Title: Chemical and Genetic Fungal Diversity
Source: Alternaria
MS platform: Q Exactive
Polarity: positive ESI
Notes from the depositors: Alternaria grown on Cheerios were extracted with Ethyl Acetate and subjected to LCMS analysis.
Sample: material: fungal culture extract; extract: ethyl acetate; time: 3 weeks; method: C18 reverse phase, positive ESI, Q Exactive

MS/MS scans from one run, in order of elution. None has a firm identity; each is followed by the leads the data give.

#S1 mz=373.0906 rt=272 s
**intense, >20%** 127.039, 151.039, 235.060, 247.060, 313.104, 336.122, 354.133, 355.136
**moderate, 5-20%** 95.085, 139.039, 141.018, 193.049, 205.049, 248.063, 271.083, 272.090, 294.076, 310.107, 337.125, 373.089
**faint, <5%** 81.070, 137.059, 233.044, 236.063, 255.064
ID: Likely formula C19H16O8 ([M+H]+, ion C19H17O8+).
Fragment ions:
- m/z 95.085 C7H11+
- m/z 127.039 C6H7O3+
- m/z 137.059 C8H9O2+
- m/z 139.039 C7H7O3+
- m/z 141.018 C6H5O4+
- m/z 151.039 C8H7O3+
- m/z 193.049 C10H9O4+ (loss of C9H8O4)
- m/z 205.049 C11H9O4+ (loss of C8H8O4)
- m/z 235.060 C12H11O5+ (loss of C7H6O3)
- m/z 247.060 C13H11O5+ (loss of C6H6O3)
- m/z 373.089 C19H17O8+ precursor

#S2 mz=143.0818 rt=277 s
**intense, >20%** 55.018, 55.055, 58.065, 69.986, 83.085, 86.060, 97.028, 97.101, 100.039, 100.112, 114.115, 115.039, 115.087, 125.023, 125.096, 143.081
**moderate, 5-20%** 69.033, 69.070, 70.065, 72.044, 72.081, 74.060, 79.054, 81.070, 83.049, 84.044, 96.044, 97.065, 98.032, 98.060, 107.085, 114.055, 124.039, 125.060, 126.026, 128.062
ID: Best ion formula, uncertain: C6H11N2O2+. A better scan would help confirm this.

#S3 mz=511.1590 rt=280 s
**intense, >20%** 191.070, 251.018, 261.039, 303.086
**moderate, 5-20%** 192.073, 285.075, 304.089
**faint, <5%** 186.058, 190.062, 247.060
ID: Unassigned.

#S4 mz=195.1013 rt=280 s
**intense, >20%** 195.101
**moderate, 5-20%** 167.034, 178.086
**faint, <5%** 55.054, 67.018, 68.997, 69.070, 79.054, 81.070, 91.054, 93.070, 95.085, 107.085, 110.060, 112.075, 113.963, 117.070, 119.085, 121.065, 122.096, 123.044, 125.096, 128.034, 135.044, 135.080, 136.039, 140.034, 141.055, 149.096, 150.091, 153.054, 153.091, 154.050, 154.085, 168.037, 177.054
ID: Best ion formula, uncertain: C11H15O3+.

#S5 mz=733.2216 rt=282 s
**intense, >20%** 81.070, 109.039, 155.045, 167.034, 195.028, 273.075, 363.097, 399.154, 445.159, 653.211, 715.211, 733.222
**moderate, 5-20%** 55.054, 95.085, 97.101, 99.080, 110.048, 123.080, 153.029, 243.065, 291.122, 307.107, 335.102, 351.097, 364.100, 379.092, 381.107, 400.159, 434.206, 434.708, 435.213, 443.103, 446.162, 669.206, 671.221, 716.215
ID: Losses from the precursor: H2O to 715.211, CH2O2 + H2O to 669.206. Formula candidates: C37H37N2O14+ 0.66. If right, neutral C37H36N2O14, [M+H]+. Under C37H37N2O14+: assigned ions: 715.211 C37H35N2O13+, 671.221 C36H35N2O11+, 669.206 C36H33N2O11+, 653.211 C36H33N2O10+, 445.159 C22H25N2O8+, 399.154 C21H23N2O6+, 381.107 C20H17N2O6+, 379.092 C20H15N2O6+, 363.097 C20H15N2O5+, 351.097 C19H15N2O5+, 335.102 C19H15N2O4+, 307.107 C18H15N2O3+, 291.122 C16H19O5+, 273.075 C15H13O5+, 243.065 C14H11O4+, 195.028 C9H7O5+, 167.034 C8H7O4+, 155.045 C6H7N2O3+, 153.029 C6H5N2O3+, 123.080 C8H11O+, 109.039 C5H5N2O+, 99.080 C6H11O+, 97.101 C7H13+, 95.085 C7H11+, 81.070 C6H9+, 55.054 C4H7+.

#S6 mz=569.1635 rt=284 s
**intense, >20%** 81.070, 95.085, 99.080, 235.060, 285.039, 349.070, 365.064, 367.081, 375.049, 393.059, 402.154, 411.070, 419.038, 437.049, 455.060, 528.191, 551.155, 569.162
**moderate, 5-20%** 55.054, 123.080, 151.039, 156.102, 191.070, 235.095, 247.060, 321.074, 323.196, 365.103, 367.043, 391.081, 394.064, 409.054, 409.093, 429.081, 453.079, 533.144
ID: Small ions: 156.102 C8H14NO2+, 123.080 C8H11O+, 99.080 C6H11O+, 95.085 C7H11+, 81.070 C6H9+, 55.054 C4H7+.

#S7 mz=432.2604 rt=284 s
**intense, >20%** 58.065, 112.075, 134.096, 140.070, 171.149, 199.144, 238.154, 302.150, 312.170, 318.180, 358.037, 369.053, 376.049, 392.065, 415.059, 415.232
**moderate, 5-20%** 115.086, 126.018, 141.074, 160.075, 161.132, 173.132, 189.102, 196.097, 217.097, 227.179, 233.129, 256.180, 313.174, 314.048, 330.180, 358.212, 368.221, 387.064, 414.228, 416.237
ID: [M+NH4]+ of C22H30N4O4; a weak lead is Tentoxin, CC(C)CC1NC(=O)C(C)N(C)C(=O)CNC(=O)C(=Cc2ccccc2)N(C)C1=O or something close to it.
Structure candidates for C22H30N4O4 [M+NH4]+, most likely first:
- 0.69 Tentoxin, CC(C)CC1NC(=O)C(C)N(C)C(=O)CNC(=O)C(=Cc2ccccc2)N(C)C1=O
- 0.31 not listed
Fragment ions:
- m/z 58.065 C3H8N+
- m/z 112.075 C6H10NO+
- m/z 115.086 C5H11N2O+
- m/z 126.018 C5H4NO3+
- m/z 134.096 C9H12N+
- m/z 140.070 C7H10NO2+
- m/z 160.075 C10H10NO+
- m/z 161.132 C12H17+
- m/z 171.149 C9H19N2O+
- m/z 173.132 C13H17+
- m/z 189.102 C11H13N2O+
- m/z 196.097 C10H14NO3+
- m/z 199.144 C10H19N2O2+
- m/z 217.097 C12H13N2O2+
- m/z 227.179 C17H23+
- m/z 233.129 C13H17N2O2+ (loss of C9H17N3O2)
- m/z 238.154 C12H20N3O2+ (loss of C10H14N2O2)
- m/z 256.180 C16H22N3+ (loss of C6H12N2O4)
- m/z 302.150 C16H20N3O3+ (loss of C6H14N2O)
- m/z 312.170 C18H22N3O2+ (loss of C4H12N2O2)
- m/z 318.180 C17H24N3O3+ (loss of C5H10N2O)
- m/z 330.180 C18H24N3O3+ (loss of C4H10N2O)
- m/z 358.212 C20H28N3O3+ (loss of C2H6N2O)
- m/z 368.221 C21H28N4O2+•
- m/z 415.232 C22H31N4O4+ (loss of NH3)

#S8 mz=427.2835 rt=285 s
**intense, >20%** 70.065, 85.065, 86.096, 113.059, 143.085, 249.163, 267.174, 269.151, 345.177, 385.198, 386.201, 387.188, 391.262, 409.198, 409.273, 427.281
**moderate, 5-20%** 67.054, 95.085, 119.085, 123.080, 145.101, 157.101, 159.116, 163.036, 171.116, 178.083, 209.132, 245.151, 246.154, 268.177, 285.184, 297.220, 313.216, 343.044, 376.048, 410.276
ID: Losses from the precursor: H2O to 409.273, 2 H2O to 391.262. Small ions: 171.116 C13H15+, 159.116 C12H15+, 157.101 C12H13+, 145.101 C11H13+, 143.085 C11H11+, 123.080 C8H11O+, 119.085 C9H11+, 113.059 C6H9O2+, 95.085 C7H11+, 86.096 C5H12N+, 85.065 C5H9O+, 70.065 C4H8N+, 67.054 C5H7+. Commonly read as 86.096 (leucine or isoleucine immonium), 70.065 (proline immonium), though other structures fit.

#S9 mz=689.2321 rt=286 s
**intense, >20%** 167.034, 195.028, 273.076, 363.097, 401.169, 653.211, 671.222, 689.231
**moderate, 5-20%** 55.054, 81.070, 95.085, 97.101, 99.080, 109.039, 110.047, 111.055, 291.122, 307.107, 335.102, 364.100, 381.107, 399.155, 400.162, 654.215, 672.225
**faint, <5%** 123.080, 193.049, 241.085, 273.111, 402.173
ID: Losses from the precursor: H2O to 671.222, 2 H2O to 653.211. Formula candidates: C36H37N2O12+ 0.67; C28H41N4O14S+ 0.09. If right, neutral C36H36N2O12, [M+H]+. Under C36H37N2O12+: peaks explained: 671.222 C36H35N2O11+, 653.211 C36H33N2O10+, 401.169 C21H25N2O6+, 399.155 C21H23N2O6+, 381.107 C20H17N2O6+, 363.097 C20H15N2O5+, 335.102 C19H15N2O4+, 307.107 C18H15N2O3+, 291.122 C16H19O5+, 273.076 C15H13O5+, 195.028 C9H7O5+, 193.049 C10H9O4+, 167.034 C8H7O4+, 123.080 C8H11O+, 111.055 C5H7N2O+, 109.039 C5H5N2O+, 99.080 C6H11O+, 97.101 C7H13+, 95.085 C7H11+, 81.070 C6H9+, 55.054 C4H7+.

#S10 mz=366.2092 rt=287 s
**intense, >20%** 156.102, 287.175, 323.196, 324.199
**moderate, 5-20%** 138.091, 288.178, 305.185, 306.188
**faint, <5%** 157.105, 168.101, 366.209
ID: Small ions: 156.102 C8H14NO2+, 138.091 C8H12NO+.

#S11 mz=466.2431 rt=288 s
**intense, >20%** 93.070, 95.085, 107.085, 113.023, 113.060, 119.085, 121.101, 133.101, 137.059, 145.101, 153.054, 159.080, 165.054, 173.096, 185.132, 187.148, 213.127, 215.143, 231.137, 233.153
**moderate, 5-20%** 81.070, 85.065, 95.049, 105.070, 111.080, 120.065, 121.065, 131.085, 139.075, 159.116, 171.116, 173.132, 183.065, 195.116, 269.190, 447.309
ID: Best ion formula, uncertain: C24H36NO8+.
Fragment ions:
- m/z 81.070 C6H9+
- m/z 85.065 C5H9O+
- m/z 93.070 C7H9+
- m/z 95.049 C6H7O+
- m/z 95.085 C7H11+
- m/z 105.070 C8H9+
- m/z 107.085 C8H11+
- m/z 111.080 C7H11O+
- m/z 113.023 C5H5O3+
- m/z 113.060 C6H9O2+
- m/z 119.085 C9H11+
- m/z 121.065 C8H9O+
- m/z 131.085 C10H11+
- m/z 133.101 C10H13+
- m/z 137.059 C8H9O2+
- m/z 139.075 C8H11O2+
- m/z 145.101 C11H13+
- m/z 153.054 C8H9O3+
- m/z 159.080 C11H11O+
- m/z 159.116 C12H15+
- m/z 165.054 C9H9O3+
- m/z 171.116 C13H15+
- m/z 173.096 C12H13O+
- m/z 173.132 C13H17+
- m/z 183.065 C9H11O4+
- m/z 185.132 C14H17+
- m/z 187.148 C14H19+
- m/z 195.116 C15H15+
- m/z 213.127 C15H17O+
- m/z 215.143 C15H19O+
- m/z 231.137 C15H19O2+
- m/z 233.153 C15H21O2+
- m/z 269.190 C19H25O+ (loss of C5H11NO7)

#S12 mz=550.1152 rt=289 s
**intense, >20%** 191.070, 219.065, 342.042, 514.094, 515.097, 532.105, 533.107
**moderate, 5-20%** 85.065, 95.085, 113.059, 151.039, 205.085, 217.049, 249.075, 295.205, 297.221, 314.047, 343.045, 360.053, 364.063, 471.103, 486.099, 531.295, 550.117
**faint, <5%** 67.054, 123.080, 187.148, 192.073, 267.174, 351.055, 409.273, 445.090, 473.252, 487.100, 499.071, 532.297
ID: Losses from the precursor: H2O to 532.105, 2 H2O to 514.094. Small ions: 113.059 C6H9O2+, 95.085 C7H11+, 85.065 C5H9O+. Formula candidates: C28H24NO9S+ 0.45.

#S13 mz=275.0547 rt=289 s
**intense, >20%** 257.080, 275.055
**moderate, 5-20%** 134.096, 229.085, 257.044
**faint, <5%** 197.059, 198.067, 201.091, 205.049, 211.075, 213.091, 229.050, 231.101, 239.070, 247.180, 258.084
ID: Best ion formula, uncertain: C14H11O6+.

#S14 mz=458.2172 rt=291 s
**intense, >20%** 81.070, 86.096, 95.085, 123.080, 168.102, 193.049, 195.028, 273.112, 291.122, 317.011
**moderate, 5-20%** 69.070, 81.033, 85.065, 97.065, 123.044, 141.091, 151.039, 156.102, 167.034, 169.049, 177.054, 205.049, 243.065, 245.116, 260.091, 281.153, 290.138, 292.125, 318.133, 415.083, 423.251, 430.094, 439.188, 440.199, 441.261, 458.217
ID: The ion is C25H32NO7+. A better scan would help confirm this.
Fragment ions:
- m/z 69.070 C5H9+
- m/z 81.033 C5H5O+
- m/z 81.070 C6H9+
- m/z 85.065 C5H9O+
- m/z 86.096 C5H12N+
- m/z 95.085 C7H11+
- m/z 97.065 C6H9O+
- m/z 123.044 C7H7O2+
- m/z 123.080 C8H11O+
- m/z 141.091 C8H13O2+
- m/z 151.039 C8H7O3+
- m/z 156.102 C8H14NO2+
- m/z 167.034 C8H7O4+
- m/z 168.102 C9H14NO2+
- m/z 169.049 C8H9O4+
- m/z 177.054 C10H9O3+
- m/z 193.049 C10H9O4+
- m/z 195.028 C9H7O5+
- m/z 205.049 C11H9O4+
- m/z 243.065 C14H11O4+
- m/z 245.116 C15H17O3+
- m/z 260.091 C14H14NO4+ (loss of C11H18O3)
- m/z 273.112 C16H17O4+ (loss of C9H15NO3)
- m/z 281.153 C19H21O2+ (loss of C6H11NO5)
- m/z 290.138 C16H20NO4+ (loss of C9H12O3)
- m/z 291.122 C16H19O5+ (loss of C9H13NO2)
- m/z 318.133 C17H20NO5+ (loss of C8H12O2)
- m/z 458.217 C25H32NO7+ precursor

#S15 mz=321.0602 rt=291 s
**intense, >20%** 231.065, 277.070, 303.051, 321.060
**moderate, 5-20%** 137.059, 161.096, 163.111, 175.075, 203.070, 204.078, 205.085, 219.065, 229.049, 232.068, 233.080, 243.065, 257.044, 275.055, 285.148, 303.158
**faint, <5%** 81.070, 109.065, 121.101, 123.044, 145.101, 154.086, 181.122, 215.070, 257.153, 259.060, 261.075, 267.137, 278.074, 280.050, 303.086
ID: [M+H]+ of C15H12O8; a weak lead is alternarian acid, COc1cc(O)c(C(=O)O)c(-c2c(C)cc(C(=O)O)oc2=O)c1 or something close to it.
Structure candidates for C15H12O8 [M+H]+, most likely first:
- 0.10 alternarian acid, COc1cc(O)c(C(=O)O)c(-c2c(C)cc(C(=O)O)oc2=O)c1
- 0.05 Alternatain B, COc1cc(O)c(C(=O)O)c(-c2cc(=O)oc(C(=O)O)c2C)c1
- 0.85 not listed
Fragment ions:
- m/z 123.044 C7H7O2+ (loss of C8H6O6)
- m/z 137.059 C8H9O2+ (loss of C7H4O6)
- m/z 175.075 C11H11O2+ (loss of C4H2O6)
- m/z 203.070 C12H11O3+ (loss of C3H2O5)
- m/z 205.085 C12H13O3+ (loss of C3O5)
- m/z 219.065 C12H11O4+ (loss of C3H2O4)
- m/z 229.049 C13H9O4+ (loss of C2H4O4)
- m/z 231.065 C13H11O4+ (loss of C2H2O4)
- m/z 233.080 C13H13O4+ (loss of C2O4)
- m/z 243.065 C14H11O4+ (loss of CH2O4)
- m/z 257.044 C14H9O5+ (loss of CH2O2 + H2O)
- m/z 275.055 C14H11O6+ (loss of CH2O2)
- m/z 277.070 C14H13O6+ (loss of CO2)
- m/z 321.060 C15H13O8+ precursor
